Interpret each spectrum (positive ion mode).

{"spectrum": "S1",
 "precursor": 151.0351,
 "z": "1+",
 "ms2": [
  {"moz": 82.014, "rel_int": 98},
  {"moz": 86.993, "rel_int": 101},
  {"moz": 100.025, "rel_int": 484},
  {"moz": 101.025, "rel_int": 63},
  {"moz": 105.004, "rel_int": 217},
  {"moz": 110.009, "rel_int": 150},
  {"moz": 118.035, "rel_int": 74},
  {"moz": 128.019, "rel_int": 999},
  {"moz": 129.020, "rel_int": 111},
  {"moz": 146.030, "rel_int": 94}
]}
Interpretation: Probably not a sample metabolite as such: magnesium adduct ion, MgC5H7N2O2+. Eluted at 183 s.

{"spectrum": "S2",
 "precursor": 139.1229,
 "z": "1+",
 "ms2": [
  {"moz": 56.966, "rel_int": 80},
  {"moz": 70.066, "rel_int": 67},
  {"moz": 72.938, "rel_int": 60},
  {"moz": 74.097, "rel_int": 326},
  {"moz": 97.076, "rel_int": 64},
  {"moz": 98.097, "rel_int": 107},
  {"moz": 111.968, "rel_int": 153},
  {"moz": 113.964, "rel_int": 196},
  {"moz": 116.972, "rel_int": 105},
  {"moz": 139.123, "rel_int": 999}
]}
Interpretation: Best ion formula, uncertain: C8H15N2+. The call may need more than this one scan. Eluted at 183 s.

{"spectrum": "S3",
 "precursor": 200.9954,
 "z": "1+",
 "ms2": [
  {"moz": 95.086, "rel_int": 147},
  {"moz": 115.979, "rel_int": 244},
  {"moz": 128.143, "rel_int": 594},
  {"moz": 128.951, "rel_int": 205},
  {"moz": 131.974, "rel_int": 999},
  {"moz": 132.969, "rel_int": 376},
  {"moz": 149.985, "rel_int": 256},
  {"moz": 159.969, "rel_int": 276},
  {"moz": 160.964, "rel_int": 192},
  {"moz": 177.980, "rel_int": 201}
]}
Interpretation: Likely inorganic or metal-containing ion. Eluted at 185 s.

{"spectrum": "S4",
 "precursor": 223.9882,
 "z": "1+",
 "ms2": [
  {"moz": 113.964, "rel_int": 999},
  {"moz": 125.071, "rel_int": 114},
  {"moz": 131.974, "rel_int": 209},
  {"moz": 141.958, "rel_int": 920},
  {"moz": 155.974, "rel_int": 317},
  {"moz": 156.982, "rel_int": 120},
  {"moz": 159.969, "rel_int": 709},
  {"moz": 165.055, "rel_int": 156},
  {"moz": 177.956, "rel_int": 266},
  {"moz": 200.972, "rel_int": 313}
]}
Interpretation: Likely inorganic or metal-containing ion. Eluted at 188 s.

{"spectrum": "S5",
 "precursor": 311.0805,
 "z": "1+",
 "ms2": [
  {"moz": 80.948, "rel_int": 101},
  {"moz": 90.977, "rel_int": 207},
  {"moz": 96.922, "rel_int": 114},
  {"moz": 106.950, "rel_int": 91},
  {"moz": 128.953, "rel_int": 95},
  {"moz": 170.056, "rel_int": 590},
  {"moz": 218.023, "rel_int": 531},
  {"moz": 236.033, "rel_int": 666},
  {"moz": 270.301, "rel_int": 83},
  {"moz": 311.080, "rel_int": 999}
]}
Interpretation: The ion is C12H15N4O4S+. A better scan would help confirm this. Eluted at 188 s.

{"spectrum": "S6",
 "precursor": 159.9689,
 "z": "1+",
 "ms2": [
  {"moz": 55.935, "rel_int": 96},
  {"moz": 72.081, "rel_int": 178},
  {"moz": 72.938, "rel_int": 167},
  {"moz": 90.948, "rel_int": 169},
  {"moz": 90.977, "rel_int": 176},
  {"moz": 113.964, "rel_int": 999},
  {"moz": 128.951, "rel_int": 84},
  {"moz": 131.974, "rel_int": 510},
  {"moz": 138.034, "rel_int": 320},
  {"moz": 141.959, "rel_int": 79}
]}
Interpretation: Likely inorganic or metal-containing ion. Eluted at 190 s.

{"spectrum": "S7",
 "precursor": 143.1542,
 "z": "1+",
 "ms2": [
  {"moz": 72.081, "rel_int": 336, "ann": "C4H10N+ (C4H9N lost)"},
  {"moz": 84.960, "rel_int": 776},
  {"moz": 85.076, "rel_int": 91, "ann": "C4H9N2+ (C4H10 lost)"},
  {"moz": 100.112, "rel_int": 958, "ann": "C6H14N+ (C2H5N lost)"},
  {"moz": 102.970, "rel_int": 203},
  {"moz": 114.115, "rel_int": 999},
  {"moz": 115.119, "rel_int": 82},
  {"moz": 120.024, "rel_int": 317},
  {"moz": 121.966, "rel_int": 269},
  {"moz": 143.154, "rel_int": 173, "ann": "precursor"}
]}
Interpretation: C8H19N2+; most likely C8H18N2 as [M+H]+. No structure assigned. Eluted at 190 s.

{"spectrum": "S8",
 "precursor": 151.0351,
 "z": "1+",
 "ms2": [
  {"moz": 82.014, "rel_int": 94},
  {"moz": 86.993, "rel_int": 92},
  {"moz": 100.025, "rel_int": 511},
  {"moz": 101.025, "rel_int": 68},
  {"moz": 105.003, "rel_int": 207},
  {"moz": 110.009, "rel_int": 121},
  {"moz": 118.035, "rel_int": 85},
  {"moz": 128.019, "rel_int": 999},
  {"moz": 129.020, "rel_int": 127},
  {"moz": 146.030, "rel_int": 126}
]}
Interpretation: Probably not a sample metabolite as such: magnesium adduct ion, MgC5H7N2O2+. Eluted at 193 s.

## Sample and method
MS platform: Q Exactive
This injection: run type: pooled QC
Title: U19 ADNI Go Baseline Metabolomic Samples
Tags: plasma
